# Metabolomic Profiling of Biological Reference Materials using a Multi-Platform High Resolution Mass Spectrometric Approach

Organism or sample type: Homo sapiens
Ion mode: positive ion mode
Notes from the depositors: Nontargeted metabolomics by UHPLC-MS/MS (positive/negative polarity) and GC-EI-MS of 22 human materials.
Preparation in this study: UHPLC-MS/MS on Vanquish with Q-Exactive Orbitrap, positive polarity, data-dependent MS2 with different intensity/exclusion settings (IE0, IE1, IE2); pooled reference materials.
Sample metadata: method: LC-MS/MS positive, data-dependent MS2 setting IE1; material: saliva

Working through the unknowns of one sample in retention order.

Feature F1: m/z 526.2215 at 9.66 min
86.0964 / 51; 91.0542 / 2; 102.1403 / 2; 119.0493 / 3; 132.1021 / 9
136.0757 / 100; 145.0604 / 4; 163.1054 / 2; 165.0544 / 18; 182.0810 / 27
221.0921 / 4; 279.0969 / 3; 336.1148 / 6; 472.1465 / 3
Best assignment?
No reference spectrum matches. Candidate ion formulas, none certain: C24H36N3O8S+ (89% of fragment height). By mass alone: 136.0757 C8H10NO+, 132.1021 C6H14NO2+, 86.0964 C5H12N+. Often a marker: 136.0757 (tyrosine immonium), 86.0964 (leucine or isoleucine immonium); isomers are possible.

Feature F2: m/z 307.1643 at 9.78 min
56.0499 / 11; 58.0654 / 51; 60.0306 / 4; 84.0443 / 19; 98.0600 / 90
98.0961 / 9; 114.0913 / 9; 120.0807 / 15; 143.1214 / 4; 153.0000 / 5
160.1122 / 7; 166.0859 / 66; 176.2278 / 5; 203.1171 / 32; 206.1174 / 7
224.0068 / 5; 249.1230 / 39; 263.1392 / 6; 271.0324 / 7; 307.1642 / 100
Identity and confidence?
Ion formula probably C16H23N2O4+.
Peak assignments: 56.0499 C3H6N+ | 58.0654 C3H8N+ | 84.0443 C4H6NO+ | 98.0600 C5H8NO+ | 98.0961 C6H12N+ | 114.0913 C6H12NO+ | 120.0807 C8H10N+ | 160.1122 C11H14N+ | 166.0859 C9H12NO2+ | 203.1171 C12H15N2O+ | 206.1174 C12H16NO2+ | 249.1230 C13H17N2O3+ | 263.1392 C14H19N2O3+ | 307.1642 C16H23N2O4+ precursor

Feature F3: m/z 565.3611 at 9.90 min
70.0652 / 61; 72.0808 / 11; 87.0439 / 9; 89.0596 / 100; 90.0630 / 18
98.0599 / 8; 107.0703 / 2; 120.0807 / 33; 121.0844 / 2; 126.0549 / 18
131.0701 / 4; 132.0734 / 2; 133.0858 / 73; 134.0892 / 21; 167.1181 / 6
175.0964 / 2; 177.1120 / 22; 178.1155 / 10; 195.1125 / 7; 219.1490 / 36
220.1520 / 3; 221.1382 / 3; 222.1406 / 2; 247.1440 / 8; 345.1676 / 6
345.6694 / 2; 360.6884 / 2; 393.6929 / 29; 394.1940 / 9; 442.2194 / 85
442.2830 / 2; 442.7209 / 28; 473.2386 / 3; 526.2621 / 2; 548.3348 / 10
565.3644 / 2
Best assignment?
Ion formula probably C24H54NO13+. The selected precursor is its M+1 isotope peak.
